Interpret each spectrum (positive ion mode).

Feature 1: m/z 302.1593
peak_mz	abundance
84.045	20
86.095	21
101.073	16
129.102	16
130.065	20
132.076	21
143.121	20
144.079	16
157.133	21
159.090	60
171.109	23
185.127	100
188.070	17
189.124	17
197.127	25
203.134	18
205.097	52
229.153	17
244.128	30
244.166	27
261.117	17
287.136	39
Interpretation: By mass alone: 101.073 C4H9N2O+, 86.095 C5H12N+, 84.045 C4H6NO+. Tentative formulas, best first: C15H20N5O2+ (score 0.08, explains 82%). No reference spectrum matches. RT 131 s.

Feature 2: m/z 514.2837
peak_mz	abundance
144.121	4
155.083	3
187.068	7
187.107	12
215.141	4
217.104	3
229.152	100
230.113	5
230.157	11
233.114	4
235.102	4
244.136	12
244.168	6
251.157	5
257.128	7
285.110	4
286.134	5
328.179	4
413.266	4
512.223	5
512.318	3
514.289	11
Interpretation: C23H40N5O8+; most likely C23H39N5O8 as [M+H]+. No structure assigned. A better scan would help confirm this. RT 163 s.
Assigned peaks: 514.289: C23H40N5O8+ precursor; 286.134: C7H20N5O7+; 257.128: C15H17N2O2+; 251.157: C17H19N2+; 244.168: C16H22NO+; 235.102: C7H15N4O5+; 230.113: C9H16N3O4+; 229.152: C11H21N2O3+; 187.107: C8H15N2O3+

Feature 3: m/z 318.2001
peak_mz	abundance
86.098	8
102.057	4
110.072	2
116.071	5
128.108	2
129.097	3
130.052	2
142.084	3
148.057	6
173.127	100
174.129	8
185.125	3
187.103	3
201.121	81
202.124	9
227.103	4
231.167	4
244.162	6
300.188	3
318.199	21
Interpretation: C14H28N3O5+; most likely C14H27N3O5 as [M+H]+. No structure assigned. A better scan would help confirm this. RT 127 s.
Assigned peaks: 318.199: C14H28N3O5+ precursor; 173.127: C8H17N2O2+; 116.071: C5H10NO2+

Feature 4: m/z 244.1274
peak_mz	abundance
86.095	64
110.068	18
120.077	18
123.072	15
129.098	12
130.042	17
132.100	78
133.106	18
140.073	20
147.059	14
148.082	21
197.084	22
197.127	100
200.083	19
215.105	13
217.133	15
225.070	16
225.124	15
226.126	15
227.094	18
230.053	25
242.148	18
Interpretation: Ion formula probably C10H18N3O4+. A better scan would help confirm this. RT 135 s.

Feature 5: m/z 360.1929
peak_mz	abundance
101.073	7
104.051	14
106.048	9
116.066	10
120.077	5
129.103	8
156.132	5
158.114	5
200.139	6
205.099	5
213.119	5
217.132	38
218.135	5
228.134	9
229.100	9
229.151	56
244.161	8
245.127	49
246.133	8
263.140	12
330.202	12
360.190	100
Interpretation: The ion is C19H26N3O4+. Class: Polypeptides. A better scan would help confirm this. RT 145 s.
Assigned peaks: 360.190: C19H26N3O4+ precursor; 263.140: C14H19N2O3+; 245.127: C14H17N2O2+; 229.100: C18H13+; 228.134: C10H18N3O3+; 217.132: C13H17N2O+; 205.099: C16H13+; 200.139: C9H18N3O2+; 129.103: C6H13N2O+; 120.077: C3H10N3O2+; 106.048: C3H8NO3+; 104.051: C7H6N+

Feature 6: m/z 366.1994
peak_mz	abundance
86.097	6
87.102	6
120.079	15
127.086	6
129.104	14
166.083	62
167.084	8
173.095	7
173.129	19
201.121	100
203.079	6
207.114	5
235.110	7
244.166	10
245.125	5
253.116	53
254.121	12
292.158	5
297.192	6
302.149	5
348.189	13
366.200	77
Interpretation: C18H28N3O5+; most likely C18H27N3O5 as [M+H]+. No structure assigned. RT 146 s.
Chance of each structure for C18H27N3O5 [M+H]+: Ile-Ser-Phe, CCC(C)C(N)C(=O)NC(CO)C(=O)NC(Cc1ccccc1)C(=O)O 6%; Leu-Ser-Phe, CC(C)CC(N)C(=O)NC(CO)C(=O)NC(Cc1ccccc1)C(=O)O 5%; other 89%
Assigned peaks: 366.200: C18H28N3O5+ precursor; 348.189: C18H26N3O4+; 302.149: C16H20N3O3+; 253.116: C12H17N2O4+; 244.166: C11H22N3O3+; 207.114: C11H15N2O2+; 201.121: C9H17N2O3+; 173.129: C8H17N2O2+; 127.086: C6H11N2O+; 120.079: C8H10N+; 86.097: C5H12N+

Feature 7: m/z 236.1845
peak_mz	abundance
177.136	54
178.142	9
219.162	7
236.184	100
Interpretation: Tentative formulas, best first: C11H26NO4+ (score 0.17, explains 41%). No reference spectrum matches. RT 121 s.

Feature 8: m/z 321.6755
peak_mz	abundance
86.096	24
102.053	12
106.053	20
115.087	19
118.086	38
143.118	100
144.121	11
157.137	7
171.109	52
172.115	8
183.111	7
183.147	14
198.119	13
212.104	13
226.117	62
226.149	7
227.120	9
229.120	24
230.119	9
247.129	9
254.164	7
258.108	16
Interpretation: By mass alone: 118.086 C5H12NO2+, 115.087 C5H11N2O+, 86.096 C5H12N+. Formula: undetermined. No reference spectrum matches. RT 150 s.

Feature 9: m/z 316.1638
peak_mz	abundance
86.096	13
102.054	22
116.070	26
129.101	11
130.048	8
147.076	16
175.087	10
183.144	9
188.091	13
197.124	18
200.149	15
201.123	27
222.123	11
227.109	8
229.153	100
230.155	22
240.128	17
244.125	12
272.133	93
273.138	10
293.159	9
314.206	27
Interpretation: By mass alone: 116.070 C5H10NO2+, 102.054 C4H8NO2+, 86.096 C5H12N+. Formula: undetermined. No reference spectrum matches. RT 135 s.

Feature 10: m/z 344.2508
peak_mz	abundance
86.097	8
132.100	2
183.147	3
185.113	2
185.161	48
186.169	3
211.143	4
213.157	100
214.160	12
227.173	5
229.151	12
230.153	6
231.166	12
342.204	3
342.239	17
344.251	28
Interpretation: [M+H]+ of C17H33N3O4; a weak lead is Ile-Val-Leu, CCC(C)C(N)C(=O)NC(C(=O)NC(CC(C)C)C(=O)O)C(C)C or something close to it. RT 157 s.

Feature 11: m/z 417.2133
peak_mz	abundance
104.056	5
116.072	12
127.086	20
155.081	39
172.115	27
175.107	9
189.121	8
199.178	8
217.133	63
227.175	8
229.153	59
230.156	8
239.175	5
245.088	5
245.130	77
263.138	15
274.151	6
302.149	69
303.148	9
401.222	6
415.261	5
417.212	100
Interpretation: C21H29N4O5+; most likely C21H28N4O5 as [M+H]+. No structure assigned. RT 154 s.
Chance of each structure for C21H28N4O5 [M+H]+: NCC(=O)N1CCCC1C(=O)NC(Cc1ccccc1)C(=O)N1CCCC1C(=O)O (in silico) 12%; other 88%
Assigned peaks: 417.212: C21H29N4O5+ precursor; 302.149: C16H20N3O3+; 263.138: C14H19N2O3+; 245.088: C8H13N4O5+; 239.175: C13H23N2O2+; 229.153: C11H21N2O3+; 227.175: C12H23N2O2+; 217.133: C13H17N2O+; 199.178: C11H23N2O+; 189.121: C8H17N2O3+; 175.107: C7H15N2O3+; 155.081: C7H11N2O2+; 127.086: C6H11N2O+; 116.072: C5H10NO2+

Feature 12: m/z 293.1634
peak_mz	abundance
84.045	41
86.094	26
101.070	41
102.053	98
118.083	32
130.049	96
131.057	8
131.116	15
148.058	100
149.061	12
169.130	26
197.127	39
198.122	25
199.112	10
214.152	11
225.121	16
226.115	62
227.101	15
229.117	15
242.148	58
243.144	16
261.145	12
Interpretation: By mass alone: 102.053 C4H8NO2+, 101.070 C4H9N2O+. Tentative formulas, best first: C11H25N4O3S+ (score 0.08, explains 75%). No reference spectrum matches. RT 139 s.

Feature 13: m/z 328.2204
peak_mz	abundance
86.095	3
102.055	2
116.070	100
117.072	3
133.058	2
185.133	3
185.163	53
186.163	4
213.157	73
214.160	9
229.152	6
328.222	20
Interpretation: [M+H]+ of C16H29N3O4; a weak lead is Ile-Val-Pro, CCC(C)C(N)C(=O)NC(C(=O)N1CCCC1C(=O)O)C(C)C or something close to it. Class: Carboxylic acids and derivatives. RT 118 s.
Chance of each structure for C16H29N3O4 [M+H]+: Val-Leu-Pro, CC(C)CC(NC(=O)C(N)C(C)C)C(=O)N1CCCC1C(=O)O 29%; Val-Ile-Pro, CCC(C)C(NC(=O)C(N)C(C)C)C(=O)N1CCCC1C(=O)O 14%; Ile-Val-Pro, CCC(C)C(N)C(=O)NC(C(=O)N1CCCC1C(=O)O)C(C)C 6%; Leu-Val-Pro, CC(C)CC(N)C(=O)NC(C(=O)N1CCCC1C(=O)O)C(C)C 5%; other 46%
Assigned peaks: 328.222: C16H30N3O4+ precursor; 229.152: C11H21N2O3+; 213.157: C11H21N2O2+; 185.163: C10H21N2O+; 116.070: C5H10NO2+

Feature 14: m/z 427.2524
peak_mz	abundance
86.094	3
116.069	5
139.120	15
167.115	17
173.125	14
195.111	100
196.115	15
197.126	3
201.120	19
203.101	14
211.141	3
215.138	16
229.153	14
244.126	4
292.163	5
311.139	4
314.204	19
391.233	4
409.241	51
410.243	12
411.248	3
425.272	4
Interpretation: Ion formula probably C20H35N4O6+. A better scan would help confirm this. RT 146 s.
Assigned peaks: 409.241: C20H33N4O5+; 314.204: C15H28N3O4+; 292.163: C15H22N3O3+; 229.153: C11H21N2O3+; 215.138: C10H19N2O3+; 203.101: C8H15N2O4+; 167.115: C4H15N4O3+

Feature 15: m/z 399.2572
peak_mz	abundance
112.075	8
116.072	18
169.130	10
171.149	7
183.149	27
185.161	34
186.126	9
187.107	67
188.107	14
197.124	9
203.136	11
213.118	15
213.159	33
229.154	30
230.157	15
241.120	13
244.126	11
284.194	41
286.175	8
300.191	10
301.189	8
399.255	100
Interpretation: C19H35N4O5+; most likely C19H34N4O5 as [M+H]+. No structure assigned. Class: Polypeptides. A better scan would help confirm this. RT 134 s.
Assigned peaks: 300.191: C14H26N3O4+; 286.175: C13H24N3O4+; 284.194: C14H26N3O3+; 244.126: C10H18N3O4+; 229.154: C11H21N2O3+; 213.159: C11H21N2O2+; 213.118: C5H17N4O5+; 197.124: C5H17N4O4+; 188.107: C12H14NO+; 187.107: C8H15N2O3+; 186.126: C13H16N+; 183.149: C10H19N2O+; 171.149: C9H19N2O+; 116.072: C5H10NO2+; 112.075: C6H10NO+

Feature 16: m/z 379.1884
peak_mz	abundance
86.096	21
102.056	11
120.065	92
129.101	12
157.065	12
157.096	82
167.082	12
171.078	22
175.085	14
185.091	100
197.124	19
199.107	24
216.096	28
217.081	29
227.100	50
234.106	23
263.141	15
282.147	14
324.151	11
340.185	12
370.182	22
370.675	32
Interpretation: By mass alone: 120.065 C4H10NO3+, 102.056 C4H8NO2+, 86.096 C5H12N+. Tentative formulas, best first: C16H31N2O6S+ (score 0.09, explains 87%). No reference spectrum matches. RT 132 s.

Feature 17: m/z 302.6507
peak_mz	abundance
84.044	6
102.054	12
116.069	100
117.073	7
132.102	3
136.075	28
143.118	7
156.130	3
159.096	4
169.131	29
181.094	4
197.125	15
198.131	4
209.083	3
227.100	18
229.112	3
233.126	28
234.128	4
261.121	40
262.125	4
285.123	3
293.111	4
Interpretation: By mass alone: 102.054 C4H8NO2+. Formula: undetermined. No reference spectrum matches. RT 142 s.

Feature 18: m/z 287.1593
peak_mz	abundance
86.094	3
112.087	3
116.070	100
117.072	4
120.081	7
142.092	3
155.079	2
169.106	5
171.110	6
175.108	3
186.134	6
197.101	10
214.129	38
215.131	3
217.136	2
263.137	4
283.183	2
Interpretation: By mass alone: 116.070 C5H10NO2+. Tentative formulas, best first: C13H23N2O5+ (score 0.24, explains 64%). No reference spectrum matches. RT 135 s.

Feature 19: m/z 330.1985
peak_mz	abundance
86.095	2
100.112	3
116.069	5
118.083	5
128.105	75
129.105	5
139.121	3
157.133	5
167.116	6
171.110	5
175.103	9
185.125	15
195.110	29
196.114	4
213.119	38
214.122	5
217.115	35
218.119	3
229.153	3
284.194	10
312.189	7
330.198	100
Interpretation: Ion formula probably C15H28N3O5+. RT 157 s.
Assigned peaks: 330.198: C15H28N3O5+ precursor; 312.189: C15H26N3O4+; 284.194: C14H26N3O3+; 167.116: C9H15N2O+; 157.133: C8H17N2O+; 128.105: C7H14NO+; 116.069: C5H10NO2+

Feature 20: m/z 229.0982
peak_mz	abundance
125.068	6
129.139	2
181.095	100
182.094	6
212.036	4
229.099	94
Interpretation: [M+H]+ of C10H16N2O2S; a weak lead is cyclo(methionylpropyl), CSCCC1NC(=O)C2CCCN2C1=O or something close to it. RT 129 s.
Chance of each structure for C10H16N2O2S [M+H]+: cyclo(methionylpropyl), CSCCC1NC(=O)C2CCCN2C1=O 56%; other 44%
Assigned peaks: 229.099: C10H17N2O2S+ precursor; 181.095: C9H13N2O2+

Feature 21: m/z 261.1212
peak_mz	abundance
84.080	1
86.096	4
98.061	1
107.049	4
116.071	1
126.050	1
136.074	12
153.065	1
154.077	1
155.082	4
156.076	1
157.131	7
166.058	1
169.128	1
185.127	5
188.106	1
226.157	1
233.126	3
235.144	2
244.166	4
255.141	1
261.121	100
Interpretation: C14H17N2O3+; most likely C14H16N2O3 as [M+H]+. No structure assigned. RT 113 s.
Chance of each structure for C14H16N2O3 [M+H]+: cyclo(tyrosyl-prolyl), O=C1NC(Cc2ccc(O)cc2)C(=O)N2CCCC12 35%; O=C1NC(C2CC2)C(=O)NC1Cc1ccc(O)cc1 9%; other 56%
Assigned peaks: 261.121: C14H17N2O3+ precursor; 233.126: C13H17N2O2+; 188.106: C12H14NO+; 155.082: C7H11N2O2+; 153.065: C7H9N2O2+; 136.074: C8H10NO+; 116.071: C5H10NO2+; 107.049: C7H7O+; 98.061: C5H8NO+; 86.096: C5H12N+; 84.080: C5H10N+

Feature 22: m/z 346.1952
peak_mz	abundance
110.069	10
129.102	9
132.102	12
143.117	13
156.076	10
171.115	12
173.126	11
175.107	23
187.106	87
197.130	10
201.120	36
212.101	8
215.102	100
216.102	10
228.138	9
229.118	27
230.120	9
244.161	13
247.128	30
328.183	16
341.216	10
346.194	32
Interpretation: Ion formula probably C15H28N3O6+. RT 134 s.
Assigned peaks: 346.194: C15H28N3O6+ precursor; 328.183: C15H26N3O5+; 247.128: C10H19N2O5+; 229.118: C10H17N2O4+; 216.102: C13H14NO2+; 215.102: C9H15N2O4+; 212.101: C9H14N3O3+; 197.130: C10H17N2O2+; 187.106: C8H15N2O3+; 175.107: C7H15N2O3+; 171.115: C13H15+; 156.076: C6H10N3O2+; 143.117: C7H15N2O+; 132.102: C6H14NO2+; 129.102: C6H13N2O+

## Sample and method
Organism or sample type: Staphylococcus saprophyticus
Mass spectrometer: maXis
Study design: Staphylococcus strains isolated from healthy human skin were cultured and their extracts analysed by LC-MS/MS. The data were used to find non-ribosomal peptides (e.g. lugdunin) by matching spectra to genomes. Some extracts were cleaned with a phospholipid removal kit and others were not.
Medium: Tryptic Soy Broth
Material: bacterial culture supernatant extract
Setting: healthy human skin isolate
Extract: methanol
Dataset: Staphylococcus healthy skin isolates
